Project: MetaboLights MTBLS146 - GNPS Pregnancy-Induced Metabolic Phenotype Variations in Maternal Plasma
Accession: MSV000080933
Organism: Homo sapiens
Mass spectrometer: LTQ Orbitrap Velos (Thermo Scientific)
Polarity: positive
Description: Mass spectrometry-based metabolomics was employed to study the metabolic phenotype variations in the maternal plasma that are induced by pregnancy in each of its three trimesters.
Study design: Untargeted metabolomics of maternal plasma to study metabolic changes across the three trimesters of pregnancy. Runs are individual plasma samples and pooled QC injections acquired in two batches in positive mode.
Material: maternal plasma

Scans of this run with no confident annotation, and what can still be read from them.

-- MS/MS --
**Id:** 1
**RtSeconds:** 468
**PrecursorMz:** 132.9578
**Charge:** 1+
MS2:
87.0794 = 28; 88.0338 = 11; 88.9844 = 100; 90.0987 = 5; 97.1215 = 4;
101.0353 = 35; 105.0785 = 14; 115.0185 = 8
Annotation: Likely inorganic or metal-containing ion. A better scan would help confirm this.

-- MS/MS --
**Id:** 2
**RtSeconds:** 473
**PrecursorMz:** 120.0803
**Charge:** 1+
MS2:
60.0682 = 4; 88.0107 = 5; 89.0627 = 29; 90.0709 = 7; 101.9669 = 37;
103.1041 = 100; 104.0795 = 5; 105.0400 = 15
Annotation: Ion formula probably C8H10N+. A better scan would help confirm this. Much of the strong signal is not assigned to this ion.

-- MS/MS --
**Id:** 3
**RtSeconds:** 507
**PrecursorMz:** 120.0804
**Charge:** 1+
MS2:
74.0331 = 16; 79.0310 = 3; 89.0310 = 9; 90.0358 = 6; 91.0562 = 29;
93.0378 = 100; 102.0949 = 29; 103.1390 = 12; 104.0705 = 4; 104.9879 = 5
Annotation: Ion formula probably C8H10N+. A better scan would help confirm this. Much of the strong signal is not assigned to this ion.

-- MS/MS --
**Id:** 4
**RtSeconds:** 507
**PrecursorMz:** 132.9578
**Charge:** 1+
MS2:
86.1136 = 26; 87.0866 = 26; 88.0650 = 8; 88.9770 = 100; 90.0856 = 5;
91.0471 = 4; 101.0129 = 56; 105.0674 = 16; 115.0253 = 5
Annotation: Likely inorganic or metal-containing ion. A better scan would help confirm this.

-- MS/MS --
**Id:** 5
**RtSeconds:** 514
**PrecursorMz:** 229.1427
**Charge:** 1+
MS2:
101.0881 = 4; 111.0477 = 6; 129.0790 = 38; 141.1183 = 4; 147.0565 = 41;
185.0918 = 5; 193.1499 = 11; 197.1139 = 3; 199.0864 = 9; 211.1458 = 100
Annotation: Ion formula probably C12H21O4+. A better scan would help confirm this. Much of the strong signal is not assigned to this ion.

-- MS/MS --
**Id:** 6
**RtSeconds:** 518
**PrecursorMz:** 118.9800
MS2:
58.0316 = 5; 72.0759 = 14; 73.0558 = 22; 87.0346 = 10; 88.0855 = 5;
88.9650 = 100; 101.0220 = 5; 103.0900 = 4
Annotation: Likely inorganic or metal-containing ion. A better scan would help confirm this.

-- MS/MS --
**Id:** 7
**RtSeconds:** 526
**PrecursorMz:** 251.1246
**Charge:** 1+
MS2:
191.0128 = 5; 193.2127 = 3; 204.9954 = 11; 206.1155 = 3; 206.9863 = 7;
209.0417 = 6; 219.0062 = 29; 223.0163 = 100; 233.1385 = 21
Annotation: Ion formula probably C12H20NaO4+. This ion alone may not settle the call. Much of the strong signal is not assigned to this ion.

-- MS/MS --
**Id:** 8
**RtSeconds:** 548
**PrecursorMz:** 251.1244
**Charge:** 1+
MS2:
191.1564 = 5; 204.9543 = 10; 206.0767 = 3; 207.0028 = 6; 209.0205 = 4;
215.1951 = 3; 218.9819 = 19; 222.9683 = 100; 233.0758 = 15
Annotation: Ion formula C12H20NaO4+; adduct and structure open. This ion alone may not settle the call. Much of the strong signal is not assigned to this ion.

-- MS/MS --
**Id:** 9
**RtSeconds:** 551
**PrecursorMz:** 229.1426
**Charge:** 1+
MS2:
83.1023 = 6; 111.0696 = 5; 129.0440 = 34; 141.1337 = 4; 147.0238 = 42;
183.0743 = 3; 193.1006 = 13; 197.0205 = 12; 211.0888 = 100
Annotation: Ion formula probably C12H21O4+. A better scan would help confirm this. Much of the strong signal is not assigned to this ion.

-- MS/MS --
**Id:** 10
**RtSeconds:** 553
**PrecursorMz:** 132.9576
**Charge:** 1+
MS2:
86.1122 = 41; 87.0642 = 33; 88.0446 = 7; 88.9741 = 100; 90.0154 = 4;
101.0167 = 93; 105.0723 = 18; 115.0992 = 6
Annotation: Likely inorganic or metal-containing ion. A better scan would help confirm this.

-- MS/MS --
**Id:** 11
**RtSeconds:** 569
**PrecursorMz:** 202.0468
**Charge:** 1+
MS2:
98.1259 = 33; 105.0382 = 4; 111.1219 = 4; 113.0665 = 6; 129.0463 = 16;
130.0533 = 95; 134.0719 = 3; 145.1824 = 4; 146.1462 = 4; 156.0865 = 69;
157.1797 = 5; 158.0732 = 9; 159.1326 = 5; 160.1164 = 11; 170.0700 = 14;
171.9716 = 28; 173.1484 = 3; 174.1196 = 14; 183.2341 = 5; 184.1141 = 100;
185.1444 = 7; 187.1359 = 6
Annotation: Ion formula C9H9NNaO3+; adduct and structure open. This ion alone may not settle the call. Much of the strong signal is not assigned to this ion.

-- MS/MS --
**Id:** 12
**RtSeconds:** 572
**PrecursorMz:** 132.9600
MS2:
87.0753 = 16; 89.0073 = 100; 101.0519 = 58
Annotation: Likely inorganic or metal-containing ion. A better scan would help confirm this.

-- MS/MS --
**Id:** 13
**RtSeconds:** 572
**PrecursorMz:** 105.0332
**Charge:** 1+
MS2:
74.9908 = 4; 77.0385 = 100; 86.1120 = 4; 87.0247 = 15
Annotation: Ion formula probably C7H5O+.
Peaks: 77.0385 C6H5+ (CO lost)

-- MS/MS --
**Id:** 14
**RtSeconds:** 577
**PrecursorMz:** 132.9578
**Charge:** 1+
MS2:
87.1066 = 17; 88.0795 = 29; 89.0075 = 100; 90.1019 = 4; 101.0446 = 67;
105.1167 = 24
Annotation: Likely inorganic or metal-containing ion. A better scan would help confirm this.

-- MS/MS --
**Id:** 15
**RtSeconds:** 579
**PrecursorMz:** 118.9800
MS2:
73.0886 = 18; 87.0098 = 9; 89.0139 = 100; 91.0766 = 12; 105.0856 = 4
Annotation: Likely inorganic or metal-containing ion. A better scan would help confirm this.
